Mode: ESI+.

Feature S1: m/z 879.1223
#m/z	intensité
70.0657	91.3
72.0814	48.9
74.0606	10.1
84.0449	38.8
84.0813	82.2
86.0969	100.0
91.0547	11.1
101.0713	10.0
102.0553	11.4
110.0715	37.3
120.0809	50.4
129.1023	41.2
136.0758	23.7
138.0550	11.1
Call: By mass alone: 138.0550 C7H8NO2+, 136.0758 C8H10NO+, 129.1023 C6H13N2O+, 120.0809 C8H10N+, 110.0715 C5H8N3+, 102.0553 C4H8NO2+, 101.0713 C4H9N2O+, 91.0547 C7H7+, 86.0969 C5H12N+, 84.0813 C5H10N+, 84.0449 C4H6NO+, 74.0606 C3H8NO+, 72.0814 C4H10N+. Possible markers: 136.0758 (tyrosine immonium), 120.0809 (phenylalanine immonium), 110.0715 (histidine immonium). Retention 2.8 min.

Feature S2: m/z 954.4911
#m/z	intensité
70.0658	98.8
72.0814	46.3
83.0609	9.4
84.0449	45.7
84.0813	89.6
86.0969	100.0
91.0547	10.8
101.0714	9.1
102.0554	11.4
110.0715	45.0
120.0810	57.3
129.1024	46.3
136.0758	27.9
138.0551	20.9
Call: By mass alone: 138.0551 C7H8NO2+, 136.0758 C8H10NO+, 129.1024 C6H13N2O+, 120.0810 C8H10N+, 110.0715 C5H8N3+, 102.0554 C4H8NO2+, 101.0714 C4H9N2O+, 91.0547 C7H7+, 86.0969 C5H12N+, 84.0813 C5H10N+, 84.0449 C4H6NO+, 83.0609 C4H7N2+. Possible markers: 136.0758 (tyrosine immonium), 120.0810 (phenylalanine immonium), 110.0715 (histidine immonium). Retention 2.8 min.

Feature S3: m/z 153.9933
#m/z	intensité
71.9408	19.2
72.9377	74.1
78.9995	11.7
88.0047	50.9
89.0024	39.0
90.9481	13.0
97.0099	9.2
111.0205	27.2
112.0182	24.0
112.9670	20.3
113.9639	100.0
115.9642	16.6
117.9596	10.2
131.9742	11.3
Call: Unassigned. Retention 2.9 min.

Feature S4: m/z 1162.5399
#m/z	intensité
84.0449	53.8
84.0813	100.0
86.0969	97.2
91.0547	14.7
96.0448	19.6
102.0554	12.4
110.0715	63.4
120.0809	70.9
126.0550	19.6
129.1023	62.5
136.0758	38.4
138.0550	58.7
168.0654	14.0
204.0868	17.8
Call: By mass alone: 168.0654 C8H10NO3+, 138.0550 C7H8NO2+, 136.0758 C8H10NO+, 129.1023 C6H13N2O+, 126.0550 C6H8NO2+, 120.0809 C8H10N+, 110.0715 C5H8N3+, 102.0554 C4H8NO2+, 96.0448 C5H6NO+, 91.0547 C7H7+, 86.0969 C5H12N+, 84.0813 C5H10N+, 84.0449 C4H6NO+. Possible markers: 136.0758 (tyrosine immonium), 120.0809 (phenylalanine immonium), 110.0715 (histidine immonium). Retention 2.9 min.

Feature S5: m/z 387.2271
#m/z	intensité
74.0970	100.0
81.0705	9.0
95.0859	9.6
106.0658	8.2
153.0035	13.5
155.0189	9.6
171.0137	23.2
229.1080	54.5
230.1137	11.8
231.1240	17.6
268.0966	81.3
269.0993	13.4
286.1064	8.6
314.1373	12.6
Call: By mass alone: 95.0859 C7H11+, 74.0970 C4H12N+. Retention 2.9 min.

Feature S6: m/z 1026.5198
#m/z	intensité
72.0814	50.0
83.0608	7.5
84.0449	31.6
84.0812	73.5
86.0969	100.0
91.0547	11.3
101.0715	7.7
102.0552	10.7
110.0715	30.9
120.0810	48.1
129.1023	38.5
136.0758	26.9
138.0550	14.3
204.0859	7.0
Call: By mass alone: 138.0550 C7H8NO2+, 136.0758 C8H10NO+, 129.1023 C6H13N2O+, 120.0810 C8H10N+, 110.0715 C5H8N3+, 102.0552 C4H8NO2+, 101.0715 C4H9N2O+, 91.0547 C7H7+, 86.0969 C5H12N+, 84.0812 C5H10N+, 84.0449 C4H6NO+, 83.0608 C4H7N2+. Possible markers: 136.0758 (tyrosine immonium), 120.0810 (phenylalanine immonium), 110.0715 (histidine immonium). Retention 3.0 min.

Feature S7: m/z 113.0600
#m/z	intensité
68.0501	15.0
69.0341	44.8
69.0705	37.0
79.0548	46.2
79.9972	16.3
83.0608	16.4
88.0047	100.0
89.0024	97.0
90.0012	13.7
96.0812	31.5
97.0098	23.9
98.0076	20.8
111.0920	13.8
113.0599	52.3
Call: Losses from the precursor: CO2 to 69.0705. By mass alone: 83.0608 C4H7N2+, 79.0548 C6H7+. Retention 3.3 min.

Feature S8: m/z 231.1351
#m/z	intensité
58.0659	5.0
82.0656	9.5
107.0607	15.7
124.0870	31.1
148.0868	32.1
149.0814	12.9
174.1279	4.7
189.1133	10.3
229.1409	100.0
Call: Composition C11H15N6+; not identified further. Another ion of the same compound would help confirm this. Estimated probability 0.94. Retention 3.6 min.
Peak formulas, by exact mass: 58.0659 C3H8N+ | 82.0656 C5H8N+ | 107.0607 C6H7N2+ | 124.0870 C6H10N3+ | 148.0868 C8H10N3+ (loss of C3H5N3) | 149.0814 C7H9N4+ (loss of C4H6N2) | 189.1133 C10H13N4+ (loss of CH2N2)

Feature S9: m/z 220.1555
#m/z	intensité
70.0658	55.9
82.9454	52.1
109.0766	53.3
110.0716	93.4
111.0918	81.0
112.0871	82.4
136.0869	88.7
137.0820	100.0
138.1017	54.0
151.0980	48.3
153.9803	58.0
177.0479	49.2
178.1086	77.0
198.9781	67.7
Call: Best ion formula, uncertain: C11H18N5+. Estimated probability 0.52. Retention 3.7 min.
Peak formulas, by exact mass: 70.0658 C4H8N+ | 109.0766 C6H9N2+ | 110.0716 C5H8N3+ | 111.0918 C6H11N2+ | 112.0871 C5H10N3+ | 136.0869 C7H10N3+ (loss of C4H8N2) | 137.0820 C6H9N4+ (loss of C5H9N) | 138.1017 C7H12N3+ (loss of C4H6N2) | 151.0980 C7H11N4+ (loss of C4H7N) | 178.1086 C8H12N5+ (loss of C3H6)

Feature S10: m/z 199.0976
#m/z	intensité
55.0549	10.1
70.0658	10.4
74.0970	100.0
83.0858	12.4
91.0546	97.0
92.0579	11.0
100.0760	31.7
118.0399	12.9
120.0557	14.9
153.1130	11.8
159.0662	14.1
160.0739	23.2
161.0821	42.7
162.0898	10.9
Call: By mass alone: 159.0662 C8H7N4+, 120.0557 C6H6N3+, 118.0399 C6H4N3+, 91.0546 C7H7+, 83.0858 C6H11+. Possible markers: 91.0546 (benzyl or tropylium). Retention 4.1 min.

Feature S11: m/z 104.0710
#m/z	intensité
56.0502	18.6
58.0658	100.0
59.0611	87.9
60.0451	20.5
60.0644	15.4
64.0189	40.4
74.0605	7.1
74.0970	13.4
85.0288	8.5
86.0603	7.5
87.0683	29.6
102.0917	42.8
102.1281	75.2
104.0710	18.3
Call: Best ion formula, uncertain: C4H10NO2+. Some main peaks are unassigned, so the spectrum may be mixed. Retention 4.6 min.

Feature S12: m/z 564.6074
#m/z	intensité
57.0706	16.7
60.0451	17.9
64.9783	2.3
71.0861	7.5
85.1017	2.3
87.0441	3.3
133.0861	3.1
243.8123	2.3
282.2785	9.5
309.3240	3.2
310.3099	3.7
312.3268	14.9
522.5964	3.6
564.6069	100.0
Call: [M+H]+ of C38H77NO; a weak lead is N,N-dioctadecylacetamide, CCCCCCCCCCCCCCCCCCN(CCCCCCCCCCCCCCCCCC)C(C)=O or something close to it. Estimated probability 0.60. Retention 4.7 min.
Chance of each structure for C38H77NO [M+H]+: N,N-dioctadecylacetamide, CCCCCCCCCCCCCCCCCCN(CCCCCCCCCCCCCCCCCC)C(C)=O: 0.60 | other: 0.40
Peak formulas, by exact mass: 57.0706 C4H9+ | 60.0451 C2H6NO+ | 71.0861 C5H11+ | 85.1017 C6H13+ | 282.2785 C18H36NO+ | 310.3099 C20H40NO+ | 312.3268 C20H42NO+ | 522.5964 C36H76N+ (loss of C2H2O) | 564.6069 C38H78NO+ precursor

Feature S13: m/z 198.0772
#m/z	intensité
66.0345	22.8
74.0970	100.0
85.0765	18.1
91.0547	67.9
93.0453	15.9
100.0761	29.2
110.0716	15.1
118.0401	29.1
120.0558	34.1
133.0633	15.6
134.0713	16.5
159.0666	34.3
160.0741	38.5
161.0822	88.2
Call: Losses from the precursor: C5H8O4 to 66.0345. By mass alone: 120.0558 C6H6N3+, 118.0401 C6H4N3+, 100.0761 C5H10NO+, 93.0453 C5H5N2+, 91.0547 C7H7+. Possible markers: 91.0547 (benzyl or tropylium). Retention 4.7 min.

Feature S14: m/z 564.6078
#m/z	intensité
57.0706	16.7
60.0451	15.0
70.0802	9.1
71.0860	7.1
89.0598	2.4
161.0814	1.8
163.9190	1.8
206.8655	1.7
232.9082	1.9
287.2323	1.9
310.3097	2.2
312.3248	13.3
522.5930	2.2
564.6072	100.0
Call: [M+H]+ of C38H77NO; a weak lead is N,N-dioctadecylacetamide, CCCCCCCCCCCCCCCCCCN(CCCCCCCCCCCCCCCCCC)C(C)=O or something close to it. Estimated probability 0.60. Retention 5.3 min.
Chance of each structure for C38H77NO [M+H]+: N,N-dioctadecylacetamide, CCCCCCCCCCCCCCCCCCN(CCCCCCCCCCCCCCCCCC)C(C)=O: 0.60 | other: 0.40
Peak formulas, by exact mass: 57.0706 C4H9+ | 60.0451 C2H6NO+ | 71.0860 C5H11+ | 310.3097 C20H40NO+ | 564.6072 C38H78NO+ precursor

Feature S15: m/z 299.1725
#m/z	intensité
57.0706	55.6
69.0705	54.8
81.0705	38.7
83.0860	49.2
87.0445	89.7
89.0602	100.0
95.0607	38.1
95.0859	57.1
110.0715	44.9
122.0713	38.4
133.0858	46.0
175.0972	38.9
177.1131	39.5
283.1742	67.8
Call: By mass alone: 133.0858 C6H13O3+, 122.0713 C6H8N3+, 110.0715 C5H8N3+, 95.0859 C7H11+, 95.0607 C5H7N2+, 89.0602 C4H9O2+, 87.0445 C4H7O2+, 83.0860 C6H11+. Possible markers: 133.0858 (polyethylene glycol unit), 110.0715 (histidine immonium), 89.0602 (polyethylene glycol unit). Retention 5.3 min.

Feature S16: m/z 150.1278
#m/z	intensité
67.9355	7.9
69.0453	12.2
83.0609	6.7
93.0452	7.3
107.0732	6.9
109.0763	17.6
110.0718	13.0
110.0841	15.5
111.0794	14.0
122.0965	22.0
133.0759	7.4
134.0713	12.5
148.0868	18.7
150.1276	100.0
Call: Composition C10H16N+; not identified further. Retention 5.6 min.

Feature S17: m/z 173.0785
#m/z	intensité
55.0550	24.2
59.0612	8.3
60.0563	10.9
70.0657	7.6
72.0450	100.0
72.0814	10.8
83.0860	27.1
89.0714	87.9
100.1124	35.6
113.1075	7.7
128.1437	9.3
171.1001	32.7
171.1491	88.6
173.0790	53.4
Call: Best ion formula, uncertain: C6H14NaO4+. The call may need more than this one scan. Some main peaks are unassigned, so the spectrum may be mixed. Retention 5.6 min.

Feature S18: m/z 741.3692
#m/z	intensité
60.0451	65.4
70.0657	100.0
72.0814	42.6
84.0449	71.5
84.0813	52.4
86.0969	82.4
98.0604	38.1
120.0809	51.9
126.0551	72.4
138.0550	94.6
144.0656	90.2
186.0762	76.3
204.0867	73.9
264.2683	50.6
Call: By mass alone: 144.0656 C6H10NO3+, 138.0550 C7H8NO2+, 126.0551 C6H8NO2+, 120.0809 C8H10N+, 98.0604 C5H8NO+, 86.0969 C5H12N+, 84.0813 C5H10N+, 84.0449 C4H6NO+, 72.0814 C4H10N+. Possible markers: 120.0809 (phenylalanine immonium), 86.0969 (leucine or isoleucine immonium), 84.0813 (lysine or pipecolate immonium). Retention 5.7 min.

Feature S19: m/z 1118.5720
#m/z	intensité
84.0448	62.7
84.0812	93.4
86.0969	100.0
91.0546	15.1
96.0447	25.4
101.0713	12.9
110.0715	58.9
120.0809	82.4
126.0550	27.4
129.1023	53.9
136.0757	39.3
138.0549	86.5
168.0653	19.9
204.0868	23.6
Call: By mass alone: 168.0653 C8H10NO3+, 138.0549 C7H8NO2+, 136.0757 C8H10NO+, 129.1023 C6H13N2O+, 126.0550 C6H8NO2+, 120.0809 C8H10N+, 110.0715 C5H8N3+, 101.0713 C4H9N2O+, 96.0447 C5H6NO+, 91.0546 C7H7+, 86.0969 C5H12N+, 84.0812 C5H10N+, 84.0448 C4H6NO+. Possible markers: 136.0757 (tyrosine immonium), 120.0809 (phenylalanine immonium), 110.0715 (histidine immonium). Retention 5.8 min.

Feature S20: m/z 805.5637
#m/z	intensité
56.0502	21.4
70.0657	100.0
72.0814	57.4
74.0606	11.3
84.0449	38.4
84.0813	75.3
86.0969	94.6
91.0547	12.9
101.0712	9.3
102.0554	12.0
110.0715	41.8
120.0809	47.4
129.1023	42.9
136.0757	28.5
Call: By mass alone: 136.0757 C8H10NO+, 129.1023 C6H13N2O+, 120.0809 C8H10N+, 110.0715 C5H8N3+, 102.0554 C4H8NO2+, 101.0712 C4H9N2O+, 91.0547 C7H7+, 86.0969 C5H12N+, 84.0813 C5H10N+, 84.0449 C4H6NO+, 74.0606 C3H8NO+. Possible markers: 136.0757 (tyrosine immonium), 120.0809 (phenylalanine immonium), 110.0715 (histidine immonium). Retention 5.8 min.

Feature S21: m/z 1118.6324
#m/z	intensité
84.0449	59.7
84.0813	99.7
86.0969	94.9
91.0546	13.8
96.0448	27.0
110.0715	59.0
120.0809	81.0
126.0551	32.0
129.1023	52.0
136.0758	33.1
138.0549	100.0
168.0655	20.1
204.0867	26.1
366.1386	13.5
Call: By mass alone: 168.0655 C8H10NO3+, 138.0549 C7H8NO2+, 136.0758 C8H10NO+, 129.1023 C6H13N2O+, 126.0551 C6H8NO2+, 120.0809 C8H10N+, 110.0715 C5H8N3+, 96.0448 C5H6NO+, 91.0546 C7H7+, 86.0969 C5H12N+, 84.0813 C5H10N+, 84.0449 C4H6NO+. Possible markers: 136.0758 (tyrosine immonium), 120.0809 (phenylalanine immonium), 110.0715 (histidine immonium). Retention 5.8 min.

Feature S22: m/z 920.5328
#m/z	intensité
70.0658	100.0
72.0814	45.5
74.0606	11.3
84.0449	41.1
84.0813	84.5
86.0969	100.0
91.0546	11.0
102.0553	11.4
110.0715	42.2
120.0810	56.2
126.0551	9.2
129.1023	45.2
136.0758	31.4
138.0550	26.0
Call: By mass alone: 138.0550 C7H8NO2+, 136.0758 C8H10NO+, 129.1023 C6H13N2O+, 126.0551 C6H8NO2+, 120.0810 C8H10N+, 110.0715 C5H8N3+, 102.0553 C4H8NO2+, 91.0546 C7H7+, 86.0969 C5H12N+, 84.0813 C5H10N+, 84.0449 C4H6NO+. Possible markers: 136.0758 (tyrosine immonium), 120.0810 (phenylalanine immonium), 110.0715 (histidine immonium). Retention 5.9 min.

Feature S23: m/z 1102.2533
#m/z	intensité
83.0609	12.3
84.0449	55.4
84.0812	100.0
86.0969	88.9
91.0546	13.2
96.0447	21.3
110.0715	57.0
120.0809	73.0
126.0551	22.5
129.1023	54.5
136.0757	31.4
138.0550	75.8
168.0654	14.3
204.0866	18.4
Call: By mass alone: 168.0654 C8H10NO3+, 138.0550 C7H8NO2+, 136.0757 C8H10NO+, 129.1023 C6H13N2O+, 126.0551 C6H8NO2+, 120.0809 C8H10N+, 110.0715 C5H8N3+, 96.0447 C5H6NO+, 91.0546 C7H7+, 86.0969 C5H12N+, 84.0812 C5H10N+, 84.0449 C4H6NO+, 83.0609 C4H7N2+. Possible markers: 136.0757 (tyrosine immonium), 120.0809 (phenylalanine immonium), 110.0715 (histidine immonium). Retention 5.9 min.

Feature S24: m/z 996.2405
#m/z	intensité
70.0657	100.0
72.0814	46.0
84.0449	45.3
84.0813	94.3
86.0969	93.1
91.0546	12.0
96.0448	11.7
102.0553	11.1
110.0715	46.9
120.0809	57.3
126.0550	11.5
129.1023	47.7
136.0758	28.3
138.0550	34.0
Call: By mass alone: 138.0550 C7H8NO2+, 136.0758 C8H10NO+, 129.1023 C6H13N2O+, 126.0550 C6H8NO2+, 120.0809 C8H10N+, 110.0715 C5H8N3+, 102.0553 C4H8NO2+, 96.0448 C5H6NO+, 91.0546 C7H7+, 86.0969 C5H12N+, 84.0813 C5H10N+, 84.0449 C4H6NO+, 72.0814 C4H10N+. Possible markers: 136.0758 (tyrosine immonium), 120.0809 (phenylalanine immonium), 110.0715 (histidine immonium). Retention 5.9 min.

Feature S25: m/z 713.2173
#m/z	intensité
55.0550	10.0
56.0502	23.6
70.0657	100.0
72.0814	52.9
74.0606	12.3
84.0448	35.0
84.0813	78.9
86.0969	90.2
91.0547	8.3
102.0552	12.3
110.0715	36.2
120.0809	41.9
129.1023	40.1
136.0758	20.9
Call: By mass alone: 136.0758 C8H10NO+, 129.1023 C6H13N2O+, 120.0809 C8H10N+, 110.0715 C5H8N3+, 102.0552 C4H8NO2+, 91.0547 C7H7+, 86.0969 C5H12N+, 84.0813 C5H10N+, 84.0448 C4H6NO+, 74.0606 C3H8NO+. Possible markers: 136.0758 (tyrosine immonium), 120.0809 (phenylalanine immonium), 110.0715 (histidine immonium). Retention 5.9 min.

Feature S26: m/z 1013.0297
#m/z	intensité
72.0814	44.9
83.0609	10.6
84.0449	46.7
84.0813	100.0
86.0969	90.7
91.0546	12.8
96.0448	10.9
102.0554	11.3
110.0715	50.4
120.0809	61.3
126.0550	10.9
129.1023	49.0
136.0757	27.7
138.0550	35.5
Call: By mass alone: 138.0550 C7H8NO2+, 136.0757 C8H10NO+, 129.1023 C6H13N2O+, 126.0550 C6H8NO2+, 120.0809 C8H10N+, 110.0715 C5H8N3+, 102.0554 C4H8NO2+, 96.0448 C5H6NO+, 91.0546 C7H7+, 86.0969 C5H12N+, 84.0813 C5H10N+, 84.0449 C4H6NO+, 83.0609 C4H7N2+, 72.0814 C4H10N+. Possible markers: 136.0757 (tyrosine immonium), 120.0809 (phenylalanine immonium), 110.0715 (histidine immonium). Retention 5.9 min.

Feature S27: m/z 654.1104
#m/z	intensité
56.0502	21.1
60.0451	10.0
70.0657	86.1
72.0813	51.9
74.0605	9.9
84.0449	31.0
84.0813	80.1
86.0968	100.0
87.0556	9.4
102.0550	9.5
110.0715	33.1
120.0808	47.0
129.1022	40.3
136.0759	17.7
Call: By mass alone: 136.0759 C8H10NO+, 129.1022 C6H13N2O+, 120.0808 C8H10N+, 110.0715 C5H8N3+, 102.0550 C4H8NO2+, 87.0556 C3H7N2O+, 86.0968 C5H12N+, 84.0813 C5H10N+, 84.0449 C4H6NO+, 74.0605 C3H8NO+, 72.0813 C4H10N+. Possible markers: 136.0759 (tyrosine immonium), 120.0808 (phenylalanine immonium), 110.0715 (histidine immonium). Retention 5.9 min.

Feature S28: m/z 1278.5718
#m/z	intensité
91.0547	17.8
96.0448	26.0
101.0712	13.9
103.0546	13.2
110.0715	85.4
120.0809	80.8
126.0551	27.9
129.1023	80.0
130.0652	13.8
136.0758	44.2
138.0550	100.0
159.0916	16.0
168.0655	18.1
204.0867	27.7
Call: By mass alone: 168.0655 C8H10NO3+, 159.0916 C10H11N2+, 138.0550 C7H8NO2+, 136.0758 C8H10NO+, 130.0652 C9H8N+, 129.1023 C6H13N2O+, 126.0551 C6H8NO2+, 120.0809 C8H10N+, 110.0715 C5H8N3+, 103.0546 C8H7+, 101.0712 C4H9N2O+, 96.0448 C5H6NO+, 91.0547 C7H7+. Possible markers: 159.0916 (tryptophan immonium), 136.0758 (tyrosine immonium), 120.0809 (phenylalanine immonium). Retention 6.0 min.

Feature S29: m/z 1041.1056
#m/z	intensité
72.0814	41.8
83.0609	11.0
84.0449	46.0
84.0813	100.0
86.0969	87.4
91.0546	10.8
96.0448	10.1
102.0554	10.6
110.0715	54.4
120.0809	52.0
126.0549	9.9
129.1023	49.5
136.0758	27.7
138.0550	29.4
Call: By mass alone: 138.0550 C7H8NO2+, 136.0758 C8H10NO+, 129.1023 C6H13N2O+, 126.0549 C6H8NO2+, 120.0809 C8H10N+, 110.0715 C5H8N3+, 102.0554 C4H8NO2+, 96.0448 C5H6NO+, 91.0546 C7H7+, 86.0969 C5H12N+, 84.0813 C5H10N+, 84.0449 C4H6NO+, 83.0609 C4H7N2+, 72.0814 C4H10N+. Possible markers: 136.0758 (tyrosine immonium), 120.0809 (phenylalanine immonium), 110.0715 (histidine immonium). Retention 6.0 min.

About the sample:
Organism or sample type: Mus musculus
Mass spectrometer: Q Exactive
Sample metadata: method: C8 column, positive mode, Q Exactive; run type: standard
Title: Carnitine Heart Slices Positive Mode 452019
